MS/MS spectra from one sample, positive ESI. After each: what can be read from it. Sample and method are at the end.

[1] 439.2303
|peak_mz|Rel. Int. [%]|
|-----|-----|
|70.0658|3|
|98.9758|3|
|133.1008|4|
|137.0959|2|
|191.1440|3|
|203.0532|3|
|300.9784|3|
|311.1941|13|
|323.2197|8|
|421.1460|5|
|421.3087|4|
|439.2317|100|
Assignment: Fragments with one fitting formula: 133.1008 C10H13+, 70.0658 C4H8N+. No formula scored well. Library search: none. The spectrum may be mixed. tR 343 s. CE 40.

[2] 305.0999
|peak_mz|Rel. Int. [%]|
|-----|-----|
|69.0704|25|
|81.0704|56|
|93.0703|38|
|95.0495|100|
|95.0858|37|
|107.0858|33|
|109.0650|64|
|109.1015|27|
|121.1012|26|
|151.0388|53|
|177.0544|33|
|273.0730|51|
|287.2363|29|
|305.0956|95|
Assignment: Fragments with one fitting formula: 121.1012 C9H13+, 109.1015 C8H13+, 109.0650 C7H9O+, 107.0858 C8H11+, 95.0858 C7H11+, 95.0495 C6H7O+, 93.0703 C7H9+, 81.0704 C6H9+, 69.0704 C5H9+. No formula scored well. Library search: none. The spectrum may be mixed. tR 343 s. CE 40.

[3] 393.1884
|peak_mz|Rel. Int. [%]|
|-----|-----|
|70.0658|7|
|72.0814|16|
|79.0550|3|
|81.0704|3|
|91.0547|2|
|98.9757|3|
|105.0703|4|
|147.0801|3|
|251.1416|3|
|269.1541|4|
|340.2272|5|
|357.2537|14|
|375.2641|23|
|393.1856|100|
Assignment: Fragments with one fitting formula: 105.0703 C8H9+, 91.0547 C7H7+, 81.0704 C6H9+, 79.0550 C6H7+, 72.0814 C4H10N+, 70.0658 C4H8N+. No formula scored well. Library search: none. The spectrum may be mixed. tR 343 s. CE 40.

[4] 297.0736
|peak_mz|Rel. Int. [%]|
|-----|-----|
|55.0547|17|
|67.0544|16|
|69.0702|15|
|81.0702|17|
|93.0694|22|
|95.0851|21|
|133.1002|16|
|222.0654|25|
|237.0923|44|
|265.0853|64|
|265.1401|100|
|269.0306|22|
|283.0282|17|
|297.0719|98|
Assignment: Best ion formula, uncertain: C15H14NaO5+. The spectrum may be mixed. tR 343 s. CE 40.

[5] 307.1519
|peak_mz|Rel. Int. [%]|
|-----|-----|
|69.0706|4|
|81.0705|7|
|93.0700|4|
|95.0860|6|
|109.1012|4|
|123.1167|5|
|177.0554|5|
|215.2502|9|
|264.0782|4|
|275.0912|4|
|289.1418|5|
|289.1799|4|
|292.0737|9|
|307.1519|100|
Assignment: Ion C15H24NaO5+, likely [M+Na]+ of C15H24O5; structure open. Estimated probability 0.74. The spectrum may be mixed. tR 343 s. CE 40.
Annotated peaks: 69.0706 C5H9+; 81.0705 C6H9+; 93.0700 C7H9+; 95.0860 C7H11+; 109.1012 C8H13+; 123.1167 C9H15+; 289.1418 C15H22NaO4+; 307.1519 C15H24NaO5+ precursor

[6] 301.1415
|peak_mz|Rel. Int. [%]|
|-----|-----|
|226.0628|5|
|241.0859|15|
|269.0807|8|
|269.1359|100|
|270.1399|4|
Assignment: Best ion formula, uncertain: C16H22NaO4+. This scan alone may not settle the call. The spectrum may be mixed. tR 344 s. CE 40.

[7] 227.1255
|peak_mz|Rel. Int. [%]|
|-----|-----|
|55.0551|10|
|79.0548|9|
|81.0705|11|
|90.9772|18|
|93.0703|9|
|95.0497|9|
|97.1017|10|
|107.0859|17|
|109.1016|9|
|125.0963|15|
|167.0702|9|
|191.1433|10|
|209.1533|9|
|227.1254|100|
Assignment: Fragments with one fitting formula: 97.1017 C7H13+, 55.0551 C4H7+. No formula scored well. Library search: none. The spectrum may be mixed. tR 344 s. CE 40.

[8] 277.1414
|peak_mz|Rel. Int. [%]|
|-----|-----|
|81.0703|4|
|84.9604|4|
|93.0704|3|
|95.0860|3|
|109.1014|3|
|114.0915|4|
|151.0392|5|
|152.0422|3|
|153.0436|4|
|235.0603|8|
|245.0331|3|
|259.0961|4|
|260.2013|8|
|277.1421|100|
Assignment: Ion formula C14H22NaO4+; adduct and structure open. This scan alone may not settle the call. The spectrum may be mixed. tR 344 s. CE 40.

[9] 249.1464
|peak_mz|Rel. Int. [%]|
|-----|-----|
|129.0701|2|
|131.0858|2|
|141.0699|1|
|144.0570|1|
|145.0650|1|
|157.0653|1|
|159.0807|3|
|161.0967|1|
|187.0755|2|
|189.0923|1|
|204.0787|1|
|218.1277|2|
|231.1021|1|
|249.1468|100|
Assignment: Ion formula C13H22NaO3+; adduct and structure open. This ion alone may not settle the call. tR 344 s. CE 40.

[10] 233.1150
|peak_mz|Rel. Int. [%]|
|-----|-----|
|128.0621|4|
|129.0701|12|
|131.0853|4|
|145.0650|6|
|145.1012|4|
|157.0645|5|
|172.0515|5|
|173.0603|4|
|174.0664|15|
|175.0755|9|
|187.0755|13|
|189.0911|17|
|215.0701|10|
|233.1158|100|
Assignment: Ion C12H18NaO3+, likely [M+Na]+ of C12H18O3; structure open. tR 344 s. CE 40.

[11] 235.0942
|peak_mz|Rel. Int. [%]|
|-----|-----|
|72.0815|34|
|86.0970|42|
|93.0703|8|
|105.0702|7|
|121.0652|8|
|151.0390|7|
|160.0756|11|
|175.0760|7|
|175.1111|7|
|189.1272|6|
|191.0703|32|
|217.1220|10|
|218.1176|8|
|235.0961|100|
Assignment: Fragments with one fitting formula: 121.0652 C8H9O+, 105.0702 C8H9+, 93.0703 C7H9+, 86.0970 C5H12N+, 72.0815 C4H10N+. No formula scored well. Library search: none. The spectrum may be mixed. tR 344 s. CE 40.

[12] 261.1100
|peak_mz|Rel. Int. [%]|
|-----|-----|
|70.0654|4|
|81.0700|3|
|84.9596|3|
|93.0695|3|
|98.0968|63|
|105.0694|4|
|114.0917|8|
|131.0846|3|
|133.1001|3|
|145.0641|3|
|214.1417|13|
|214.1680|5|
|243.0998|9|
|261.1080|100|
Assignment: Mass differences fit H2O to 243.0998. Fragments with one fitting formula: 114.0917 C6H12NO+, 105.0694 C8H9+, 98.0968 C6H12N+, 70.0654 C4H8N+. No formula scored well. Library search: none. tR 345 s. CE 40.

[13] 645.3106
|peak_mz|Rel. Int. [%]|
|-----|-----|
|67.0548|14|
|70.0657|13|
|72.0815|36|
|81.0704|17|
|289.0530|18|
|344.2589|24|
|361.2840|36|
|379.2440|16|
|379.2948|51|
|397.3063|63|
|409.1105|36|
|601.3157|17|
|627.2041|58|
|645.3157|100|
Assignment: Fragments with one fitting formula: 81.0704 C6H9+, 72.0815 C4H10N+, 70.0657 C4H8N+, 67.0548 C5H7+. No formula scored well. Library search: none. The spectrum may be mixed. tR 345 s. CE 40.

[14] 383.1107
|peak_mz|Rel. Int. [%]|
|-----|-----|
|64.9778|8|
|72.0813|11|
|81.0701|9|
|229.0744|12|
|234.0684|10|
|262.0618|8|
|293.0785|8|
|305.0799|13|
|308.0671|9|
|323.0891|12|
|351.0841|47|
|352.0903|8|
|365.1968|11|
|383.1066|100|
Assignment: Fragments with one fitting formula: 81.0701 C6H9+, 72.0813 C4H10N+. No formula scored well. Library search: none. The spectrum may be mixed. tR 345 s. CE 40.

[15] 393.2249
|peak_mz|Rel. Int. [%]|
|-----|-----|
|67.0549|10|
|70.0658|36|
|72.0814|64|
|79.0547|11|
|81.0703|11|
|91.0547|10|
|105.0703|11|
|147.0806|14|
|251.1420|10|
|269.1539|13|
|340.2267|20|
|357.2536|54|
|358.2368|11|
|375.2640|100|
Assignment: Fragments with one fitting formula: 105.0703 C8H9+, 91.0547 C7H7+, 81.0703 C6H9+, 79.0547 C6H7+, 72.0814 C4H10N+, 70.0658 C4H8N+, 67.0549 C5H7+. No formula scored well. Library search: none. The spectrum may be mixed. tR 345 s. CE 40.

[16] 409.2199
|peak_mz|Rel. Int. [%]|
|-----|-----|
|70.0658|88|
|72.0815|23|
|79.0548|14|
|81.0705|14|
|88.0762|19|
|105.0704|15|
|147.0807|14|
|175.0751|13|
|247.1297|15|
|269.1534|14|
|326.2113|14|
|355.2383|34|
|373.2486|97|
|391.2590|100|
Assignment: Fragments with one fitting formula: 105.0704 C8H9+, 88.0762 C4H10NO+, 81.0705 C6H9+, 79.0548 C6H7+, 72.0815 C4H10N+, 70.0658 C4H8N+. No formula scored well. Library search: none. The spectrum may be mixed. tR 345 s. CE 40.

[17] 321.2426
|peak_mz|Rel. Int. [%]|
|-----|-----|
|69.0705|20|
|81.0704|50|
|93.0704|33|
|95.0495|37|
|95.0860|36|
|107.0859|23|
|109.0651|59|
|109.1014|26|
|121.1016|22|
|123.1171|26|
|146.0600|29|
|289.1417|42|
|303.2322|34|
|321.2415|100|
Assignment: Ion C20H33O3+, likely [M+H]+ of C20H32O3; structure open. Estimated probability 0.82. The spectrum may be mixed. tR 345 s. CE 40.
Annotated peaks: 69.0705 C5H9+; 81.0704 C6H9+; 93.0704 C7H9+; 95.0495 C6H7O+; 95.0860 C7H11+; 107.0859 C8H11+; 109.0651 C7H9O+; 109.1014 C8H13+; 121.1016 C9H13+; 123.1171 C9H15+; 303.2322 C20H31O2+; 321.2415 C20H33O3+ precursor

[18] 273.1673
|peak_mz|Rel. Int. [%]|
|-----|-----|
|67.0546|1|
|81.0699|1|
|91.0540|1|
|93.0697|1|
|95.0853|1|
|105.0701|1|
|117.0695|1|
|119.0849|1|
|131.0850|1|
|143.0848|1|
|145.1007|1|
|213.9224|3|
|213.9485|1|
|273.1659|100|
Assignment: Best ion formula, uncertain: C18H23O2+. The selected precursor is its M+2 isotope peak. Estimated probability 0.55. tR 345 s. CE 40.

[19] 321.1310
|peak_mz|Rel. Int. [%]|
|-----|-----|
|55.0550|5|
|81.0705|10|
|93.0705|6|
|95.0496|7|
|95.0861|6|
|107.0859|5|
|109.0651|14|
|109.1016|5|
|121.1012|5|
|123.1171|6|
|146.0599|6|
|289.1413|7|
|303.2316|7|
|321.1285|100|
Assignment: Fragments with one fitting formula: 123.1171 C9H15+, 121.1012 C9H13+, 109.1016 C8H13+, 109.0651 C7H9O+, 107.0859 C8H11+, 95.0861 C7H11+, 95.0496 C6H7O+, 93.0705 C7H9+, 81.0705 C6H9+, 55.0550 C4H7+. No formula scored well. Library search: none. The spectrum may be mixed. tR 346 s. CE 40.

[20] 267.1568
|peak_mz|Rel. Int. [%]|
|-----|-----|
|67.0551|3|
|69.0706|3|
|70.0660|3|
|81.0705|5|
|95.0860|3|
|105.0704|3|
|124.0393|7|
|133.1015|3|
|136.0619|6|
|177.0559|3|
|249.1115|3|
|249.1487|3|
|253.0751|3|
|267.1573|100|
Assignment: Fragments with one fitting formula: 95.0860 C7H11+, 81.0705 C6H9+, 70.0660 C4H8N+, 69.0706 C5H9+, 67.0551 C5H7+. No formula scored well. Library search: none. The spectrum may be mixed. tR 346 s. CE 40.

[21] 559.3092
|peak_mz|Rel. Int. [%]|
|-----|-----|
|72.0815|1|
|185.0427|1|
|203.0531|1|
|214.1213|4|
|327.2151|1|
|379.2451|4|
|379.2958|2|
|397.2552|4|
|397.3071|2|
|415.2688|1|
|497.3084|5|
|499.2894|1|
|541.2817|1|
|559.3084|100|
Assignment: Mass differences fit C2H4O2 to 499.2894, C6H12O6 to 379.2451. Fragments with one fitting formula: 72.0815 C4H10N+. No formula scored well. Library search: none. tR 346 s. CE 40.

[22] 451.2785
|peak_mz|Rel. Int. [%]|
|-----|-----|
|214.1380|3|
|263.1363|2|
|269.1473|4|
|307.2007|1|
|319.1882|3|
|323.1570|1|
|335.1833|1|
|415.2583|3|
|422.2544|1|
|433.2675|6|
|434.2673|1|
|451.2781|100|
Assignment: Mass differences fit 2 H2O to 415.2583. Formula candidates: C22H40N2NaO6+ 0.16. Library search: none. tR 346 s. CE 40.

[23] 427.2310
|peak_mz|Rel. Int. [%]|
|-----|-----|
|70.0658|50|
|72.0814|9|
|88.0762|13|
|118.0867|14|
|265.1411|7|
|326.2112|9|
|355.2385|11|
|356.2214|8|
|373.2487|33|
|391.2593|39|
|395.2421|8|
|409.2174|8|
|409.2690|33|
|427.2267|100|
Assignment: Fragments with one fitting formula: 118.0867 C5H12NO2+, 88.0762 C4H10NO+, 72.0814 C4H10N+, 70.0658 C4H8N+. No formula scored well. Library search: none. The spectrum may be mixed. tR 347 s. CE 40.

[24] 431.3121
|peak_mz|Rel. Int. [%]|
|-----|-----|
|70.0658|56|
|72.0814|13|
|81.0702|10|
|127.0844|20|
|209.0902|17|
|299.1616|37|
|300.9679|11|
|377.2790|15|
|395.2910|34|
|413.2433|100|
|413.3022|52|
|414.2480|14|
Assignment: Best ion formula, uncertain: C22H43N2O6+. The call may need more than this one scan. Estimated probability 0.58. The spectrum may be mixed. tR 347 s. CE 40.
Structure candidates for C22H42N2O6 [M+H]+, most likely first: N-3-hydroxy-13-methyl-hexadecanoyl glycyl-serine, CC(C)CCCCCCCCCCCC(O)CC(=O)NCC(=O)NC(CO)C(=O)O (0.30); not listed (0.70)
Annotated peaks: 70.0658 C4H8N+; 72.0814 C4H10N+; 81.0702 C6H9+; 395.2910 C22H39N2O4+; 413.3022 C22H41N2O5+

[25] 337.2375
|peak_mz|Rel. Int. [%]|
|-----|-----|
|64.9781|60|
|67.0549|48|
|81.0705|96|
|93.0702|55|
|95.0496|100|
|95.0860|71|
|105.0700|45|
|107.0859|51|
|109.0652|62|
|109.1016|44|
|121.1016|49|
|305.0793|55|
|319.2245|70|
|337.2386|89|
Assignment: Fragments with one fitting formula: 121.1016 C9H13+, 109.1016 C8H13+, 109.0652 C7H9O+, 107.0859 C8H11+, 105.0700 C8H9+, 95.0860 C7H11+, 95.0496 C6H7O+, 93.0702 C7H9+, 81.0705 C6H9+, 67.0549 C5H7+. No formula scored well. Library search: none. The spectrum may be mixed. tR 347 s. CE 40.

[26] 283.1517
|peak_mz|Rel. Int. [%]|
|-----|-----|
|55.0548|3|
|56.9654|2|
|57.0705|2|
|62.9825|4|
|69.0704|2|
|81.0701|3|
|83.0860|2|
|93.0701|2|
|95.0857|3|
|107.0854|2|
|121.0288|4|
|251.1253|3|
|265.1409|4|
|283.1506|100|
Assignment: Mass differences fit H2O to 265.1409, CH4O to 251.1253. Fragments with one fitting formula: 107.0854 C8H11+, 95.0857 C7H11+, 93.0701 C7H9+, 83.0860 C6H11+, 81.0701 C6H9+, 69.0704 C5H9+, 57.0705 C4H9+, 55.0548 C4H7+. No formula scored well. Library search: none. The spectrum may be mixed. tR 347 s. CE 40.

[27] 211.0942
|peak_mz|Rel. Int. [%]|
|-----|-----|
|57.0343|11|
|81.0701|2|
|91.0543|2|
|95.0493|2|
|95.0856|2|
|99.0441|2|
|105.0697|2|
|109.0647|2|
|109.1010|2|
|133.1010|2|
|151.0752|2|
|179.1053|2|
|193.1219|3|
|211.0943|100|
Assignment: Fragments with one fitting formula: 109.1010 C8H13+, 95.0856 C7H11+, 81.0701 C6H9+, 57.0343 C3H5O+. No formula scored well. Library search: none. tR 348 s. CE 40.

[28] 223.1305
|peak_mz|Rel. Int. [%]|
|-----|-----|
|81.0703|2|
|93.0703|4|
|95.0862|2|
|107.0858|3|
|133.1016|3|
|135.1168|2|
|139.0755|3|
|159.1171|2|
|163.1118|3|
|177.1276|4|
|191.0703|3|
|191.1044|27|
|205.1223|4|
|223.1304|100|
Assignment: Ion C11H20NaO3+, likely [M+Na]+ of C11H20O3; structure open. Estimated probability 0.88. tR 348 s. CE 40.
Annotated peaks: 81.0703 C6H9+; 93.0703 C7H9+; 95.0862 C7H11+; 107.0858 C8H11+; 133.1016 C10H13+; 135.1168 C10H15+; 139.0755 C8H11O2+; 163.1118 C11H15O+; 191.1044 C10H16NaO2+; 223.1304 C11H20NaO3+ precursor

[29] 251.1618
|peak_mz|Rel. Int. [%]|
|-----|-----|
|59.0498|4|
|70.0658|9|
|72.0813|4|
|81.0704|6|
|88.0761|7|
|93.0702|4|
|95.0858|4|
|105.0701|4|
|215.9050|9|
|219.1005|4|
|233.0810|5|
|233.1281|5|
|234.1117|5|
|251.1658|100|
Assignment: Fragments with one fitting formula: 95.0858 C7H11+, 88.0761 C4H10NO+, 81.0704 C6H9+, 72.0813 C4H10N+, 70.0658 C4H8N+, 59.0498 C3H7O+. No formula scored well. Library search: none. The spectrum may be mixed. tR 348 s. CE 40.

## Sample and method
Sample origin: Triticum aestivum
MS platform: Thermo Q Exactive HF-X Orbitrap
Material: grain
Method: positive polarity, C18
Strain: Zhoumai 22
Extract: 80% methanol
Run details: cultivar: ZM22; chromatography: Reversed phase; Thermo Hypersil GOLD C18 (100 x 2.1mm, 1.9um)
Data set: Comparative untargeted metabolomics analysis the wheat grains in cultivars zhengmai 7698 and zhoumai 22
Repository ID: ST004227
